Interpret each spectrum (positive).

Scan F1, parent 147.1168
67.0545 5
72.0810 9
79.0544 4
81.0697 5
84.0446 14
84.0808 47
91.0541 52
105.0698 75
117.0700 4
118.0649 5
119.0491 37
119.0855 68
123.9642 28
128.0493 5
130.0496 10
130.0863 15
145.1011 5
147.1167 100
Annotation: Losses from the precursor: C2H4 to 119.0855, C3H6 to 105.0698, C4H8 to 91.0541. Small ions: 119.0855 C9H11+, 105.0698 C8H9+, 91.0541 C7H7+. Retention time: 3.6 min.

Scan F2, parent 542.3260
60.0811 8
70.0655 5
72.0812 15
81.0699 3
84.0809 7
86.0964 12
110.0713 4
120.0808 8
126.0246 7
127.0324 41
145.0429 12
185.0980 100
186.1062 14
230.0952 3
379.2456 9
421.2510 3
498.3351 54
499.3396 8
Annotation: Small ions: 120.0808 C8H10N+, 86.0964 C5H12N+, 72.0812 C4H10N+. Retention time: 3.7 min.

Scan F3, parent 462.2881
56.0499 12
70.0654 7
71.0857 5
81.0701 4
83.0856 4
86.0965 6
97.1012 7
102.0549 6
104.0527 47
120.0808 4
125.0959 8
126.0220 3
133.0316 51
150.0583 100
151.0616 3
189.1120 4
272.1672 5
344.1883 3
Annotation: Ion formula probably C23H44NO6S+. (p = 0.72). Retention time: 3.5 min.

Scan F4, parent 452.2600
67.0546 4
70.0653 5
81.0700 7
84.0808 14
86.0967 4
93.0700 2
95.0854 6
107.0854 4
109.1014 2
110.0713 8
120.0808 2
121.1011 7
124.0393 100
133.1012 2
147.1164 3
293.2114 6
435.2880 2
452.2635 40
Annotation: Small ions: 124.0393 C6H6NO2+, 110.0713 C5H8N3+, 84.0808 C5H10N+. Retention time: 3.6 min.

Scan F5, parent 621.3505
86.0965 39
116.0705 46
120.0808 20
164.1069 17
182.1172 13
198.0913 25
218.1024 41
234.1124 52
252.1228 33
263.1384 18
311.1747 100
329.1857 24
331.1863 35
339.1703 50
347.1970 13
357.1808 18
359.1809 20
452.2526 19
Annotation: Small ions: 120.0808 C8H10N+, 116.0705 C5H10NO2+, 86.0965 C5H12N+. Retention time: 3.5 min.

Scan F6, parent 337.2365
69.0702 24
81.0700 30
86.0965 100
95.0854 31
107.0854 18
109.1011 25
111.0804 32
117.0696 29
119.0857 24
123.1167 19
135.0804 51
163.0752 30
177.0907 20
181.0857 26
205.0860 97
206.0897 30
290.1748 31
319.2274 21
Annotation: Losses from the precursor: H2O to 319.2274. Small ions: 135.0804 C9H11O+, 111.0804 C7H11O+, 86.0965 C5H12N+. Retention time: 3.5 min.

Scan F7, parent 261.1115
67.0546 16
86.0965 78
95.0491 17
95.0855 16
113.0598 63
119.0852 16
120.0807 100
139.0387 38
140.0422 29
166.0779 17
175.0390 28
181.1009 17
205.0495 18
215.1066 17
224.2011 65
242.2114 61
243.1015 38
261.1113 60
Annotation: Losses from the precursor: H2O to 243.1015, CH2O2 to 215.1066, C4H8 to 205.0495. Small ions: 120.0807 C8H10N+, 113.0598 C6H9O2+, 86.0965 C5H12N+. Retention time: 3.5 min.

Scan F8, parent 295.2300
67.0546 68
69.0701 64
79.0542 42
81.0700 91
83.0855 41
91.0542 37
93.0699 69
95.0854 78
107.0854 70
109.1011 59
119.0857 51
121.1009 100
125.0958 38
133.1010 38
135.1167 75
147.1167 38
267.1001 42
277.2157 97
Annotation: Small ions: 95.0854 C7H11+, 93.0699 C7H9+, 81.0700 C6H9+. Retention time: 3.5 min.

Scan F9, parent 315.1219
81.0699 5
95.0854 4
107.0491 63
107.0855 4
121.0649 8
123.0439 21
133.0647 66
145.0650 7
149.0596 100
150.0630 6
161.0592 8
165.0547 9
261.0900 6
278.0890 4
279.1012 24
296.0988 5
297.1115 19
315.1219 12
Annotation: Losses from the precursor: H2O to 297.1115, 2 H2O to 279.1012. Assigned ions: 149.0596 C9H9O2+, 133.0647 C9H9O+. C18H19O5+; most likely C18H18O5 as [M+H]+. No structure assigned. Likely class: Furanoid lignans. (p = 0.97). Retention time: 3.6 min.
Ranked candidates for C18H18O5 [M+H]+: 4-Hydroxyenterolactone, O=C1OCC(Cc2cccc(O)c2)C1Cc1ccc(O)c(O)c1, p=23% | 4'-Hydroxyenterolactone, O=C1OCC(Cc2ccc(O)c(O)c2)C1Cc1cccc(O)c1, p=20% | 5-Hydroxyenterolactone, O=C1OCC(Cc2cccc(O)c2)C1Cc1cc(O)cc(O)c1, p=6% | 2'-Hydroxyenterolactone, O=C1OCC(Cc2cccc(O)c2O)C1Cc1cccc(O)c1, p=5% | none of these, p=46%

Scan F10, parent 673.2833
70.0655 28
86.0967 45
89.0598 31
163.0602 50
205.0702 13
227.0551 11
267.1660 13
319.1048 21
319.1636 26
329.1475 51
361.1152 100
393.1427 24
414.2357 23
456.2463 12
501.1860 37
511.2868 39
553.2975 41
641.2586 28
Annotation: Losses from the precursor: CH4O to 641.2586. C34H42N4NaO9+; most likely C34H42N4O9 as [M+Na]+. No structure assigned. (p = 0.76). Retention time: 3.5 min.
Ranked candidates for C34H42N4O9 [M+Na]+: COC(=O)C1C(=O)c2c([nH]c(CC3NC(=O)C(C)=C3CCO)c2C)C1c1[nH]c(CC2NC(=O)C(CCO)=C2C)c(C)c1CCC(=O)O (in silico), p=10% | none of these, p=90%

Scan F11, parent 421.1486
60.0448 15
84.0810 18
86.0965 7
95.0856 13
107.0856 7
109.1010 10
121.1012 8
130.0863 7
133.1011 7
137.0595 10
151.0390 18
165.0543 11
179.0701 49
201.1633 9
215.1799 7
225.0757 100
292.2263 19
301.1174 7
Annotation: Small ions: 95.0856 C7H11+, 84.0810 C5H10N+, 60.0448 C2H6NO+. Retention time: 3.6 min.

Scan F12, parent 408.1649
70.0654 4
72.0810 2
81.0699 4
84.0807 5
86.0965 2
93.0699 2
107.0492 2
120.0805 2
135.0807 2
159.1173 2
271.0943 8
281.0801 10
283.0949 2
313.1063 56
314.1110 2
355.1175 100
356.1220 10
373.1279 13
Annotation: Losses from the precursor: H2O + NH3 to 373.1279. C20H26NO8+; most likely C20H22O8 as [M+NH4]+. No structure assigned. (p = 0.73). Retention time: 3.6 min.
Ranked candidates for C20H22O8 [M+NH4]+: COc1cc(CCC(=O)O)cc(-c2cc(CCC(=O)O)cc(OC)c2O)c1O, p=43% | COc1ccc(-c2c(C(=O)O)cc(OC)c(OC)c2OC)c(CCC(=O)O)c1, p=5% | none of these, p=52%

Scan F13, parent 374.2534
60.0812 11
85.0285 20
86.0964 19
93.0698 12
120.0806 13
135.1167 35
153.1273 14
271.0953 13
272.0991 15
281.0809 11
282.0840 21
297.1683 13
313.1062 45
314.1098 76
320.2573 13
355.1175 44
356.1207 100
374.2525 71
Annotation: Ion formula probably C19H36NO6+. Much of the strong signal is not assigned to this ion. Retention time: 3.6 min.

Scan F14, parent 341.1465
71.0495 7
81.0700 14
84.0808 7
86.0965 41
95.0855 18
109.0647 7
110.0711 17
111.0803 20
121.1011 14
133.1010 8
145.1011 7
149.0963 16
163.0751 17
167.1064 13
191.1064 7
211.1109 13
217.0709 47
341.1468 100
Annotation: Small ions: 111.0803 C7H11O+, 95.0855 C7H11+, 86.0965 C5H12N+. Tentative formulas, best first: C15H17N8O2+ 0.17. Retention time: 3.5 min.

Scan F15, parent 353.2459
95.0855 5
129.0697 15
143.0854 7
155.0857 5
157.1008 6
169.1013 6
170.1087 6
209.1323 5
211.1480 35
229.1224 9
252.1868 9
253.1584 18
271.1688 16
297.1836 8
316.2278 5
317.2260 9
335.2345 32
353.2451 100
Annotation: Losses from the precursor: 2 H2O to 317.2260, C4H8 to 297.1836. Small ions: 157.1008 C12H13+, 143.0854 C11H11+, 129.0697 C10H9+. Retention time: 3.6 min.

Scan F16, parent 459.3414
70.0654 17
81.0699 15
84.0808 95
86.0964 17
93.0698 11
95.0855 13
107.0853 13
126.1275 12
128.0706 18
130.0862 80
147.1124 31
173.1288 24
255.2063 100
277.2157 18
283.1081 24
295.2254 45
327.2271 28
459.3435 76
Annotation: C24H47N2O6+; most likely C24H46N2O6 as [M+H]+. No structure assigned. (p = 0.73). Retention time: 3.7 min.

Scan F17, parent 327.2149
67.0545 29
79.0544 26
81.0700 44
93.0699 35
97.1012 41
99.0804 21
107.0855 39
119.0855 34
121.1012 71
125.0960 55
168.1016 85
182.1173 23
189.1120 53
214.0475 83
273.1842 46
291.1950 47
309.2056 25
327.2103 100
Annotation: Losses from the precursor: H2O to 309.2056, 2 H2O to 291.1950, 3 H2O to 273.1842. Small ions: 125.0960 C8H13O+, 121.1012 C9H13+, 81.0700 C6H9+. Retention time: 3.6 min.

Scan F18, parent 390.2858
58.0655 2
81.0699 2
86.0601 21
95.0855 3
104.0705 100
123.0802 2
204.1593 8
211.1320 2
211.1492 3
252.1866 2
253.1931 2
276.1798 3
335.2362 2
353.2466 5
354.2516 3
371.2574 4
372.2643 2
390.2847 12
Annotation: Small ions: 104.0705 C4H10NO2+, 86.0601 C4H8NO+. Tentative formulas, best first: C20H40NO6+ 0.23. Retention time: 3.7 min.

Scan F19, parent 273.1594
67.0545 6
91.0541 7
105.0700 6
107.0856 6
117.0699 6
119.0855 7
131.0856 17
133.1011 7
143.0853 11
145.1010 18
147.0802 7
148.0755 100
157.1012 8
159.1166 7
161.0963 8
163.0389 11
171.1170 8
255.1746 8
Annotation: Ion formula probably C16H21N2O2+. The call may need more than this one scan. (p = 0.77). Retention time: 3.5 min.

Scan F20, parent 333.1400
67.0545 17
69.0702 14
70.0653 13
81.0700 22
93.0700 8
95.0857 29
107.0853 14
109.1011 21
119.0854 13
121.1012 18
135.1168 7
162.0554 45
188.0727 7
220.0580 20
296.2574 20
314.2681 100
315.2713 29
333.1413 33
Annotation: Small ions: 109.1011 C8H13+, 95.0857 C7H11+, 81.0700 C6H9+. Retention time: 3.6 min.

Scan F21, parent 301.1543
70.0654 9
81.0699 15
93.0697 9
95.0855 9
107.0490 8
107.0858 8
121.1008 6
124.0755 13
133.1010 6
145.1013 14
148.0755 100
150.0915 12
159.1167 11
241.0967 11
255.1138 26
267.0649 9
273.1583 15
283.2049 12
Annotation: Losses from the precursor: C2H6O to 255.1138. Ion formula probably C17H21N2O3+. (p = 0.59). Retention time: 3.5 min.

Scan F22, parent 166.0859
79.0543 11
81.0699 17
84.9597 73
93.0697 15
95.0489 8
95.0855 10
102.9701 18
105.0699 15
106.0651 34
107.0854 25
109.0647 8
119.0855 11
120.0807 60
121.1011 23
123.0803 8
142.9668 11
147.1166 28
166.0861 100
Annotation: Losses from the precursor: HNCO to 123.0803, CH2O2 to 120.0807, C2H4O2 to 106.0651. Assigned ions: 120.0807 C8H10N+, 106.0651 C7H8N+. C9H12NO2+; most likely C9H11NO2 as [M+H]+. No structure assigned. (p = 0.90). Retention time: 3.5 min.
Ranked candidates for C9H11NO2 [M+H]+: Phenylalanine, NC(Cc1ccccc1)C(=O)O, p=9% | 4-cyclopentylidene-3-methyl-1,2-oxazol-5-one, CC1=NOC(=O)C1=C1CCCC1, p=4% | none of these, p=87%

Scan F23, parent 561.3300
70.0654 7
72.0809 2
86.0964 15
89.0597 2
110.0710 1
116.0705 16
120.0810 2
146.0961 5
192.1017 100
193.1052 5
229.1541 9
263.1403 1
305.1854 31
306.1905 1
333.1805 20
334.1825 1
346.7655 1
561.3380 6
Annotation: Ion formula probably C29H45N4O7+. (p = 0.62). Retention time: 3.7 min.

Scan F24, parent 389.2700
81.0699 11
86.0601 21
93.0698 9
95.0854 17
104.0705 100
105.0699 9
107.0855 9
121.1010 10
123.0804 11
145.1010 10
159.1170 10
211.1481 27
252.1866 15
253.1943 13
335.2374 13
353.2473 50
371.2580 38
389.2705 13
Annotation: Peaks explained: 371.2580 C24H35O3+, 353.2473 C24H33O2+, 335.2374 C24H31O+, 253.1943 C19H25+, 211.1481 C16H19+, 95.0854 C7H11+. Ion formula probably C24H37O4+. Likely class: Steroids and steroid derivatives. (p = 0.76). Retention time: 3.7 min.

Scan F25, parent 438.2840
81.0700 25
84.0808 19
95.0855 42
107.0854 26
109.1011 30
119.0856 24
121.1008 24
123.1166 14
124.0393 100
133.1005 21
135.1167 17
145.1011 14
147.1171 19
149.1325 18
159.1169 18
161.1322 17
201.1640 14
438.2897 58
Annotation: Tentative formulas, best first: C24H40NO6+ 0.85. Assuming C24H40NO6+: assigned ions: 109.1011 C8H13+, 95.0855 C7H11+. Retention time: 3.7 min.

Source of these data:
Organism: Homo sapiens
MS platform: Q Exactive
Study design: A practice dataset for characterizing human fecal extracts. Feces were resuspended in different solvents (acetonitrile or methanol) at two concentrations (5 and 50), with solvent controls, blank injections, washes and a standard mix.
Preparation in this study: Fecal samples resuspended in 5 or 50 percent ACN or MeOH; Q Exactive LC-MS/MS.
Sample: extract: 50% acetonitrile; material: feces
Data set: Fecal characterization test dataset
